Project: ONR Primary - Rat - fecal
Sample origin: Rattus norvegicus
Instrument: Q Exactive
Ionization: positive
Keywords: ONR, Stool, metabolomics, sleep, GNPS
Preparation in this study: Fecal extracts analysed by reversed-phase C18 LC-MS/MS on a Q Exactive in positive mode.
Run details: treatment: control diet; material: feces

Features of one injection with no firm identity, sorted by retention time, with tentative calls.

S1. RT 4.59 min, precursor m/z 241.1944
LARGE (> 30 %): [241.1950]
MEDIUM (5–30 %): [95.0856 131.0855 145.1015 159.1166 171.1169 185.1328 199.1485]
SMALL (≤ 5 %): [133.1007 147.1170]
C18H25+; most likely C18H28O2 as [M+H-2H2O]+. No structure assigned. (p = 0.80).
Possible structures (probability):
19 norandrosterone, CC12CCC3C4CCC(O)CC4CCC3C1CCC2=O as [M+H-2H2O]+: 26%
CC1=C2CCC3C4=C(CCC3C2CC1)CC(O)CC4 as [M+H-H2O]+: 8%
CC12CCC3C4=C(CCCC4)CCC3C1CCC2=O as [M+H-H2O]+: 3%
other: 63%
Peak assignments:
95.0856: C7H11+
131.0855: C10H11+
133.1007: C10H13+
145.1015: C11H13+ (loss of C7H12)
147.1170: C11H15+ (loss of C7H10)
159.1166: C12H15+ (loss of C6H10)
171.1169: C13H15+ (loss of C5H10)
185.1328: C14H17+ (loss of C4H8)
199.1485: C15H19+ (loss of C3H6)
241.1950: precursor

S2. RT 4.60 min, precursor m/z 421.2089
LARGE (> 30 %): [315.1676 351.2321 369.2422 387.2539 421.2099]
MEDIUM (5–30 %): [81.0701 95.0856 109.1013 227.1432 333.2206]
Tentative composition C23H30N2NaO4+. This scan alone may not settle the call. Some main peaks are unassigned, so the spectrum may be mixed.

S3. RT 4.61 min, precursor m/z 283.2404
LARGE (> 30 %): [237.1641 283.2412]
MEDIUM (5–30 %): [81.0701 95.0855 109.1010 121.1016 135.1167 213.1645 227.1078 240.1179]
Tentative composition C21H31+. (p = 0.50).
Peak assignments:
81.0701: C6H9+
95.0855: C7H11+
109.1010: C8H13+
121.1016: C9H13+
135.1167: C10H15+
213.1645: C16H21+ (loss of C5H10)
283.2412: precursor

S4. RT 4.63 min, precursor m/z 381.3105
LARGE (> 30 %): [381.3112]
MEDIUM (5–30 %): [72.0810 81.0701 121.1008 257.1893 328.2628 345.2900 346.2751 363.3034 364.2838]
C22H41N2O3+; most likely C22H40N2O3 as [M+H]+. No structure assigned. This scan alone may not settle the call. (p = 0.77).
Peak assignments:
72.0810: C4H10N+
81.0701: C6H9+
121.1008: C9H13+
328.2628: C22H34NO+ (loss of 2 H2O + NH3)
345.2900: C22H37N2O+ (loss of 2 H2O)
346.2751: C22H36NO2+ (loss of H2O + NH3)
364.2838: C22H38NO3+ (loss of NH3)
381.3112: precursor

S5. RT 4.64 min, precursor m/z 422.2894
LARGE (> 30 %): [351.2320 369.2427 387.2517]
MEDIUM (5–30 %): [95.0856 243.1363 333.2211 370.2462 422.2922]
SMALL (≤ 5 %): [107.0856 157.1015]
[M+NH4]+ of C24H36O5; a weak lead is 3a-7,12-diketo-cholanic-acid, CC(CCC(=O)O)C1CCC2C3C(=O)CC4CC(O)CCC4(C)C3CC(=O)C12C or something close to it. Class: Steroids and steroid derivatives. (p = 0.63).
Possible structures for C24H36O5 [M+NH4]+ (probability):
3a-7,12-diketo-cholanic-acid, CC(CCC(=O)O)C1CCC2C3C(=O)CC4CC(O)CCC4(C)C3CC(=O)C12C: 33%
3alpha-Hydroxy-1,7-dioxo-5beta-cholan-24-oic Acid, CC(CCC(=O)O)C1CCC2C3C(=O)CC4CC(O)CC(=O)C4(C)C3CCC12C: 5%
CC(CCC(=O)O)C1CCC2C3CC(=O)C4CC(=O)CCC4(C)C3CC(O)C12C: 3%
other: 59%
Peak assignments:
95.0856: C7H11+
107.0856: C8H11+
157.1015: C12H13+
333.2211: C24H29O+ (loss of H11NO4)
351.2320: C24H31O2+ (loss of H9NO3)
369.2427: C24H33O3+ (loss of 2 H2O + NH3)
387.2517: C24H35O4+ (loss of H2O + NH3)
422.2922: precursor

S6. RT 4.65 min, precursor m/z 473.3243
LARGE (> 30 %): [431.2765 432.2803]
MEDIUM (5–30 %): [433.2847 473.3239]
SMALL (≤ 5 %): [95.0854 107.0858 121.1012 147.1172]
Tentative composition C27H46NaO5+. (p = 0.54).
Possible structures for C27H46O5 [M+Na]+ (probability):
CC(C)OC(=O)CCC(C)C1CCC2C3C(O)C(O)C4CC(O)CCC4(C)C3CCC12C: 30%
CCCOC(=O)CCC(C)C1CCC2C3C(O)CC4CC(O)CCC4(C)C3CC(O)C12C: 4%
CC(C)OC1CC2CC(O)CCC2(C)C2CC(O)C3(C)C(C(C)CCC(=O)O)CCC3C12: 3%
CC(C)OC(=O)CCC(C)C1CCC2C3C(O)CC4CC(O)CCC4(C)C3CC(O)C12C: 3%
other: 60%
Peak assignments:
431.2765: C24H40NaO5+ (loss of C3H6)
473.3239: precursor

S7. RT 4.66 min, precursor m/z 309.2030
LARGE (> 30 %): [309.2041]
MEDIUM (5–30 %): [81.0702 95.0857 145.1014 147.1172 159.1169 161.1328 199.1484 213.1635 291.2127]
Tentative composition C16H30NaO4+. (p = 0.76).
Peak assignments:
81.0702: C6H9+
95.0857: C7H11+
145.1014: C11H13+
147.1172: C11H15+
159.1169: C12H15+
161.1328: C12H17+
199.1484: C15H19+
213.1635: C16H21+ (loss of H9NaO4)
309.2041: precursor

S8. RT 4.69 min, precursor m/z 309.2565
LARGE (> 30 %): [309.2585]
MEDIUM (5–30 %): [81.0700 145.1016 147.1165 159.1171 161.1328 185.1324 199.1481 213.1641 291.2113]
Tentative composition C23H33+. This spectrum alone may not be enough to confirm it. (p = 0.60).
Peak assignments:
81.0700: C6H9+
145.1016: C11H13+
147.1165: C11H15+
159.1171: C12H15+
161.1328: C12H17+
185.1324: C14H17+
199.1481: C15H19+
213.1641: C16H21+ (loss of C7H12)
309.2585: precursor

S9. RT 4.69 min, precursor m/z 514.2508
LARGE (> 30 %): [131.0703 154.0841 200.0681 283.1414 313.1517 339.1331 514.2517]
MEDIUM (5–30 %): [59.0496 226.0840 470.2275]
Tentative composition C25H37N3NaO7+. This ion alone may not settle the call. (p = 0.69).
Peak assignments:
59.0496: C3H7O+
131.0703: C6H11O3+
154.0841: C6H13NNaO2+
200.0681: C10H11NNaO2+
226.0840: C12H13NNaO2+
283.1414: C15H20N2NaO2+
313.1517: C16H22N2NaO3+
339.1331: C17H20N2NaO4+
514.2517: precursor

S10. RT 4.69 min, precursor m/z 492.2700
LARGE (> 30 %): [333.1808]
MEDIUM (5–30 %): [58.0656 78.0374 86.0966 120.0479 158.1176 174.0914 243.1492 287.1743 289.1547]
Tentative composition C25H38N3O7+. (p = 0.52).
Peak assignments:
58.0656: C3H8N+
86.0966: C5H12N+
158.1176: C8H16NO2+
174.0914: C11H12NO+
243.1492: C15H19N2O+
287.1743: C17H23N2O2+
289.1547: C16H21N2O3+
333.1808: C18H25N2O4+

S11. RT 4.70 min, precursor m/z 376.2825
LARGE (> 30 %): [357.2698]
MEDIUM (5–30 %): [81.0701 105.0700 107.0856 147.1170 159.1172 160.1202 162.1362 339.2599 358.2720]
Tentative composition C23H38NO3+.

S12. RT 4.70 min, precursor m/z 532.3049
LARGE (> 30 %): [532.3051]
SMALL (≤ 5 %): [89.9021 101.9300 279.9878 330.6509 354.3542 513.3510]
Composition C28H47NNaO5S+; not identified further. This ion alone may not settle the call.

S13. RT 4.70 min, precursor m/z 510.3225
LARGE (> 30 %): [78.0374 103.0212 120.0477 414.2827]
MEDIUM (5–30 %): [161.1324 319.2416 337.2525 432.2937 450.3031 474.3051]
C28H48NO5S+; most likely C28H47NO5S as [M+H]+. No structure assigned. Class: Steroids and steroid derivatives. This scan alone may not settle the call. (p = 0.85).
Possible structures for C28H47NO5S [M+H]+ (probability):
CC(=O)SCCNC(=O)CCC(C)C1CCC2C3C(O)C(O)C4CC(O)CCC4(C)C3CCC12C (in silico): 12%
CC(=O)NCCSC(=O)CCC(C)C1CCC2C3C(O)C(O)C4CC(O)CCC4(C)C3CCC12C (in silico): 4%
other: 84%
Peak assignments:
78.0374: C2H8NS+
103.0212: C4H7OS+
120.0477: C4H10NOS+
161.1324: C12H17+
414.2827: C26H40NOS+ (loss of C2H8O4)
432.2937: C26H42NO2S+ (loss of C2H6O3)
450.3031: C26H44NO3S+ (loss of C2H4O2)
474.3051: C28H44NO3S+ (loss of 2 H2O)

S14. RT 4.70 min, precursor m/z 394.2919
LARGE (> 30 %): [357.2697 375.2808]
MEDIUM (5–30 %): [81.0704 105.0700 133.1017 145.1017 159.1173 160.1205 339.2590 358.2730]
Fragments with one fitting formula: 159.1173 C12H15+, 145.1017 C11H13+, 133.1017 C10H13+, 105.0700 C8H9+, 81.0704 C6H9+.

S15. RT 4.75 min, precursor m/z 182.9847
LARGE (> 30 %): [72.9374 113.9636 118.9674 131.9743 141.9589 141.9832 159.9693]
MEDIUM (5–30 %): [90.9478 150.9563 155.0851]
Likely inorganic or metal-containing ion. (p = 0.80)

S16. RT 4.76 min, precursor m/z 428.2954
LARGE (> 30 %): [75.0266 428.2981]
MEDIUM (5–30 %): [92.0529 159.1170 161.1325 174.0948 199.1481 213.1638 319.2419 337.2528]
Tentative composition C27H42NOS+. (p = 0.51).
Possible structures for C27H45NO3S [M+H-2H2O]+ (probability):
CSCCNC(=O)CCC(C)C1CCC2C3C=CC4CC(O)CCC4(C)C3CC(O)C12C (in silico): 19%
other: 81%
Peak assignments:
75.0266: C3H7S+
92.0529: C3H10NS+
159.1170: C12H15+
161.1325: C12H17+
174.0948: C8H16NOS+
199.1481: C15H19+
213.1638: C16H21+
319.2419: C24H31+
337.2528: C24H33O+ (loss of C3H9NS)
428.2981: precursor

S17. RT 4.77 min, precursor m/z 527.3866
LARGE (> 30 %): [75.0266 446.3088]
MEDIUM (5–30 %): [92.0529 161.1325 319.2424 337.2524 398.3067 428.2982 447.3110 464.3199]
Tentative composition C29H55N2O4S+. Class: Steroids and steroid derivatives. This scan alone may not settle the call. (p = 0.75).
Peak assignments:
75.0266: C3H7S+
92.0529: C3H10NS+
161.1325: C12H17+
319.2424: C16H35N2O2S+
337.2524: C16H37N2O3S+
398.3067: C26H40NO2+
428.2982: C27H42NOS+ (loss of C2H13NO3)
446.3088: C27H44NO2S+ (loss of C2H11NO2)
464.3199: C27H46NO3S+ (loss of C2H9NO)

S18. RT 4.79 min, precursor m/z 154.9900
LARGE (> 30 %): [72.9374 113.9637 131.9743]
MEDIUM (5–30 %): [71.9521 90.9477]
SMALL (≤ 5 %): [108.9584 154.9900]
Likely inorganic or metal-containing ion. (p = 0.80)

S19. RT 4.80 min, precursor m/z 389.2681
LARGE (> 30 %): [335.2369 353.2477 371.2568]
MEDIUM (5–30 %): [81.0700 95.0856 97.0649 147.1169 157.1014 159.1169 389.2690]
[M+H-2H2O]+ of C24H40O6; probably CC(CCC(=O)O)C1CCC2C3C(O)C(O)C4CC(O)CCC4(C)C3CC(O)C12C or a near isomer. Class: Steroids and steroid derivatives. (p = 0.81).
Possible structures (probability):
3beta,7alpha,12alpha-Trihydroxychol-5-en-24-oic Acid, CC(CCC(=O)O)C1CCC2C3C(O)C=C4CC(O)CCC4(C)C3CC(O)C12C as [M+H-H2O]+: 11%
CC(CCC(=O)O)C1CCC2C3C(O)C(O)C4CC(O)CCC4(C)C3CC(O)C12C as [M+H-2H2O]+: 5%
CC(CCC(=O)O)C1CCC2C3C(=O)C(O)C4CC(O)CCC4(C)C3CCC12C as [M+H-H2O]+: 4%
other: 80%
Peak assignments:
81.0700: C6H9+
95.0856: C7H11+
97.0649: C6H9O+
147.1169: C11H15+
157.1014: C12H13+
159.1169: C12H15+
335.2369: C24H31O+ (loss of 3 H2O)
353.2477: C24H33O2+ (loss of 2 H2O)
371.2568: C24H35O3+ (loss of H2O)
389.2690: precursor

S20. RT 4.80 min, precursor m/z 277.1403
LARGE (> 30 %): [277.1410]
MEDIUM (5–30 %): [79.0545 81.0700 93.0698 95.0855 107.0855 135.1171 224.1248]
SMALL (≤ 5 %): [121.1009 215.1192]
C14H22NaO4+; most likely C14H22O4 as [M+Na]+. No structure assigned. This scan alone may not settle the call. (p = 0.84).
Peak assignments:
79.0545: C6H7+
81.0700: C6H9+
93.0698: C7H9+
95.0855: C7H11+
107.0855: C8H11+
121.1009: C9H13+
135.1171: C10H15+
277.1410: precursor

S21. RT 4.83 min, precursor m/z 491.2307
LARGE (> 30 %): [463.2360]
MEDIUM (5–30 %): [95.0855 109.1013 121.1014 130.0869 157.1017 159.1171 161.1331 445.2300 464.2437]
Neutral losses: CO to 463.2360. Fragments with one fitting formula: 161.1331 C12H17+, 159.1171 C12H15+, 157.1017 C12H13+, 130.0869 C6H12NO2+, 121.1014 C9H13+, 109.1013 C8H13+, 95.0855 C7H11+.

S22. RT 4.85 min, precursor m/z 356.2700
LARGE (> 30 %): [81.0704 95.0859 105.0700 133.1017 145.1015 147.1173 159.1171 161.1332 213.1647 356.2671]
Ranked ion formulas (unconfirmed): C22H34N3O+ 0.80. If right, neutral C22H33N3O, [M+H]+. If C22H34N3O+: fragment formulas: 213.1647 C16H21+, 161.1332 C12H17+, 159.1171 C12H15+, 147.1173 C11H15+, 145.1015 C11H13+, 133.1017 C10H13+, 105.0700 C8H9+, 95.0859 C7H11+, 81.0704 C6H9+.

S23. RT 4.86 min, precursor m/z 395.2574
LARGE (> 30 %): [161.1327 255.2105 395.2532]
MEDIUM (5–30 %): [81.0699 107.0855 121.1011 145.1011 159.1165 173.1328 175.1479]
Ranked ion formulas (unconfirmed): C26H35O3+ 0.89. If C26H35O3+: fragments: 255.2105 C19H27+, 175.1479 C13H19+, 173.1328 C13H17+, 161.1327 C12H17+, 159.1165 C12H15+, 145.1011 C11H13+, 121.1011 C9H13+, 107.0855 C8H11+, 81.0699 C6H9+.

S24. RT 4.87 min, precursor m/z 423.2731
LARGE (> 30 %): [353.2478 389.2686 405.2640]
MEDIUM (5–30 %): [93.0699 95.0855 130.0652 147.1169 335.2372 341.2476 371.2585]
C24H39O6+; most likely C24H38O6 as [M+H]+. No structure assigned. This scan alone may not settle the call. (p = 0.88).
Peak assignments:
93.0699: C7H9+
95.0855: C7H11+
147.1169: C11H15+
341.2476: C23H33O2+ (loss of CH6O4)
405.2640: C24H37O5+ (loss of H2O)

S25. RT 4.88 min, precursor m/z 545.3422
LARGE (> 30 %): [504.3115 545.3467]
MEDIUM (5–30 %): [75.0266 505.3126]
Tentative composition C30H50NaO7+. This scan alone may not settle the call. Some main peaks are unassigned, so the spectrum may be mixed.

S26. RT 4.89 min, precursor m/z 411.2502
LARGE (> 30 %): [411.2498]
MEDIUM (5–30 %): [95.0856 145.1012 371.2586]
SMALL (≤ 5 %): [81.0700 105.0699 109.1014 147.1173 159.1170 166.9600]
Tentative composition C24H36NaO4+. (p = 0.75).
Peak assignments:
81.0700: C6H9+
95.0856: C7H11+
105.0699: C8H9+
109.1014: C8H13+
145.1012: C11H13+
147.1173: C11H15+
159.1170: C12H15+
371.2586: C24H35O3+ (loss of HNaO)
411.2498: precursor

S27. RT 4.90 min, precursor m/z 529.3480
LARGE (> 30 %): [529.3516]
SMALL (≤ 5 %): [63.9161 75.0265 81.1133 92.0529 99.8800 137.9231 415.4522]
Tentative composition C30H50NaO6+. This scan alone may not settle the call.

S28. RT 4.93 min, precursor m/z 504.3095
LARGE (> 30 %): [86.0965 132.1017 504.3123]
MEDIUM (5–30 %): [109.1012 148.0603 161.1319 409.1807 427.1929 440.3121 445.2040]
Tentative composition C27H47NNaO4S+. This ion alone may not settle the call. (p = 0.70).
Peak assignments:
86.0965: C5H12N+
109.1012: C8H13+
132.1017: C6H14NO2+
148.0603: C5H10NO4+
161.1319: C12H17+
440.3121: C26H43NNaO3+ (loss of CH4OS)
504.3123: precursor

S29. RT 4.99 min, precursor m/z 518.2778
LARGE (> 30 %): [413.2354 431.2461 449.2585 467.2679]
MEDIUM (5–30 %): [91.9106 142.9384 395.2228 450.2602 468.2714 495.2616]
Ranked ion formulas (unconfirmed): C25H44NO8S+ 0.20.

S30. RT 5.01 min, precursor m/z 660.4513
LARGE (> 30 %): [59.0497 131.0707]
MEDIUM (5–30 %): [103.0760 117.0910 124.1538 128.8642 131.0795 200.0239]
Fragments with one fitting formula: 131.0707 C6H11O3+, 117.0910 C6H13O2+, 103.0760 C5H11O2+, 59.0497 C3H7O+.
